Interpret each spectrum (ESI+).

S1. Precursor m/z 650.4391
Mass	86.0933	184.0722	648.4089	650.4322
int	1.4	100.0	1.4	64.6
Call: Likely the lipid PC 25:1;O (C33H64NO9P, [M+H]+). RT 159 s.
Peak assignments: 650.4322 precursor | 184.0722 C5H15NO4P+

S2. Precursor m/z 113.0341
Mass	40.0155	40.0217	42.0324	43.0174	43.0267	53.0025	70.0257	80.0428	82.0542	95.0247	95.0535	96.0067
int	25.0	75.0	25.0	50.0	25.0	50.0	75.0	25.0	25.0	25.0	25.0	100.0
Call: Ion C4H5N2O2+, likely [M+H]+ of C4H4N2O2; structure open. RT 160 s.

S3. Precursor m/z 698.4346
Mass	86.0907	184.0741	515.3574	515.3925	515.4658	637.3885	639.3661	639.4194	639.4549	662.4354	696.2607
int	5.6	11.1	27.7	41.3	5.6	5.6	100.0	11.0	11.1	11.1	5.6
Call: Ion C35H66NNaO9P+, likely [M+Na]+ of C35H66NO9P; structure open. This scan alone may not settle the call. RT 157 s.
Peak assignments: 639.3661 C32H57NaO9P+ (loss of C3H9N) | 637.3885 C33H59NaO8P+ (loss of C2H7NO) | 515.4658 C31H63O5+

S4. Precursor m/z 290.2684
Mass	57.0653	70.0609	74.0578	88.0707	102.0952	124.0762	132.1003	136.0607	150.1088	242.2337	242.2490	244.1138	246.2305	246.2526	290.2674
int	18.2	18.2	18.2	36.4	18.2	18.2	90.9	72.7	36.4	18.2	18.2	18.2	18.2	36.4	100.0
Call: Tentative composition C16H36NO3+. This spectrum alone may not be enough to confirm it. Much of the strong signal is not assigned to this ion. RT 162 s.

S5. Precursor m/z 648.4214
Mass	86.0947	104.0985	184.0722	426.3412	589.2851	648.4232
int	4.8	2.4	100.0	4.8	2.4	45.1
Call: A weak lead: PS 27:0, C33H64NO10P, [M+H-H2O]+. RT 159 s.
Peak assignments: 648.4232 precursor | 184.0722 C5H15NO4P+

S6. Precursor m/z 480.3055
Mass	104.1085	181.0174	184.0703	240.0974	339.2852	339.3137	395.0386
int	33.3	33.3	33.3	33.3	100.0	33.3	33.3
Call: Tentative composition C23H47NO7P+. The spectrum may be mixed. RT 156 s.

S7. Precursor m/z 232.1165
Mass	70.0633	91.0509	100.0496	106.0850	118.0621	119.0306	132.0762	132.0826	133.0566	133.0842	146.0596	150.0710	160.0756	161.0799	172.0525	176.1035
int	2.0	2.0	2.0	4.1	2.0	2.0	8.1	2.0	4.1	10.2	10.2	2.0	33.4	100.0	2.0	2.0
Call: Likely bis-tris, OCCN(CCO)C(CO)(CO)CO (C8H19NO5, [M+Na]+). Another ion of the same compound would help confirm this. The spectrum may be mixed. RT 158 s.
Peak assignments: 161.0799 C7H13O4+ (loss of CH6NNaO) | 106.0850 C4H12NO2+

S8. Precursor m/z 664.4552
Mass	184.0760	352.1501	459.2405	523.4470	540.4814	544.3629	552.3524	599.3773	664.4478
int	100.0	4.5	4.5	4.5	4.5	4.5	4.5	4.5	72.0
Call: Ion C34H67NO9P+, likely [M+H]+ of C34H66NO9P; structure open. Class: Glycerophospholipids. This scan alone may not settle the call. RT 156 s.
Peak assignments: 664.4478 precursor | 544.3629 C25H55NO9P+ | 523.4470 C29H64O5P+ | 352.1501 C14H27NO7P+ | 184.0760 C12H10NO+

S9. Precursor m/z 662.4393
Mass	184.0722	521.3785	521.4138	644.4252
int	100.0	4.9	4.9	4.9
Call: Likely the lipid PS 28:0 (C34H66NO10P, [M+H-H2O]+). RT 157 s.
Peak assignments: 644.4252 C34H63NO8P+ (loss of H2O) | 521.4138 C32H58O3P+ | 184.0722 C5H15NO4P+

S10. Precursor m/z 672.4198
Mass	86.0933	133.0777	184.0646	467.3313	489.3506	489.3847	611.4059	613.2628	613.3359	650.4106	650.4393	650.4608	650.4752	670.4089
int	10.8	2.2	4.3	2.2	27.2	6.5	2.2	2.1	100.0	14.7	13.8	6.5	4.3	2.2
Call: Tentative composition C33H64NNaO9P+. RT 159 s.

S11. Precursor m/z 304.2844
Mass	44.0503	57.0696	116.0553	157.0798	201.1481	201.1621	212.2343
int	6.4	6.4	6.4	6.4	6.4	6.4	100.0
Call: By mass alone: 57.0696 C4H9+, 44.0503 C2H6N+. No confident formula. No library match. RT 158 s.

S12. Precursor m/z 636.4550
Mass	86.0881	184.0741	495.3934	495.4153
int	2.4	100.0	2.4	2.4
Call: Ion C33H67NO8P+, likely [M+H]+ of C33H66NO8P; structure open. This scan alone may not settle the call. RT 158 s.

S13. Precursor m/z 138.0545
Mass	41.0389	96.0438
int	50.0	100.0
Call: Tentative composition C7H8NO2+. May be an in-source fragment. RT 161 s.
Peak assignments: 96.0438 C5H6NO+ (loss of C2H2O) | 41.0389 C3H5+ (loss of C4H3NO2)

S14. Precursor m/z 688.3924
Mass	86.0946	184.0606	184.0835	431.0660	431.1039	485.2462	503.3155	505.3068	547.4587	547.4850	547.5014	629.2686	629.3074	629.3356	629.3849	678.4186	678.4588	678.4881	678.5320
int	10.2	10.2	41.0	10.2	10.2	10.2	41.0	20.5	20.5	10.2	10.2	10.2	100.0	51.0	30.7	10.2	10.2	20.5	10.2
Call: Tentative composition C33H64KNO9P+. Another ion of the same compound would help confirm this. The spectrum may be mixed. RT 156 s.

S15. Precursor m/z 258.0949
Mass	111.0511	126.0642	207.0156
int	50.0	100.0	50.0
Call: Ion C9H17NNaO6+, likely [M+Na]+ of C9H17NO6; structure open. Another ion of the same compound would help confirm this. RT 161 s.

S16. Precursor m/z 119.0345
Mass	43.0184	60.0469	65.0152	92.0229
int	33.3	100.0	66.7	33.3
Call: Tentative composition C5H3N4+. Much of the strong signal is not assigned to this ion. RT 156 s.

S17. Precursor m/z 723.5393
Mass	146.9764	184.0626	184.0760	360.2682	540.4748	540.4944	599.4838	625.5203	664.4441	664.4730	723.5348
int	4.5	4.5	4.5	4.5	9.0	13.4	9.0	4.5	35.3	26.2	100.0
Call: Tentative composition C39H77N2NaO6P+. This scan alone may not settle the call. RT 160 s.

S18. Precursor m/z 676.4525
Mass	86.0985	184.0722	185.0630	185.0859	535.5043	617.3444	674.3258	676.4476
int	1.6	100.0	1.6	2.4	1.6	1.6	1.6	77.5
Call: Tentative composition C35H67NO9P+. RT 156 s.
Peak assignments: 676.4476 precursor | 184.0722 C5H15NO4P+

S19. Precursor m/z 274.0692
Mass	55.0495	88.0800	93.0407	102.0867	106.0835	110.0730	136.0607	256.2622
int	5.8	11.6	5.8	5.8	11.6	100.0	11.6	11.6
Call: Tentative composition C9H17KNO6+. Another ion of the same compound would help confirm this. The spectrum may be mixed. RT 160 s.
Peak assignments: 136.0607 C4H10NO4+

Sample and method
Species: Homo sapiens
Instrument: ABI Sciex 6600 TripleTOF
Run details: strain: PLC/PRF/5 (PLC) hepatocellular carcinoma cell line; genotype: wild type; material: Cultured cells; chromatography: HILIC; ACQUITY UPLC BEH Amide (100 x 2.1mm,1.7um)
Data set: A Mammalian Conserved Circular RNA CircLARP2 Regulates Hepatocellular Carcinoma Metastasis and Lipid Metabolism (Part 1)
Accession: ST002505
